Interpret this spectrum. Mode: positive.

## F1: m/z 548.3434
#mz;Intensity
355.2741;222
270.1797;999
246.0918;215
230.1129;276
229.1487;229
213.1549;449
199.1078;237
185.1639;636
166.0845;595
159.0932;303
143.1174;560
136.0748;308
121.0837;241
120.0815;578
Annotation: Tentative composition C28H46N5O6+. RT 4.0 min.
Annotated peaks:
120.0815 C8H10N+
136.0748 C8H10NO+
143.1174 C7H15N2O+
166.0845 C7H10N4O+•
185.1639 C10H21N2O+
199.1078 C9H15N2O3+
230.1129 C9H16N3O4+
246.0918 C17H12NO+
270.1797 C13H24N3O3+
355.2741 C23H35N2O+ loss of C5H11N3O5

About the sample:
Organism listed for the study: Pseudomonas aeruginosa group
Instrument: maXis
This injection: health: cystic fibrosis; material: sputum (uncultured)
Study: WinCF pH Experiments
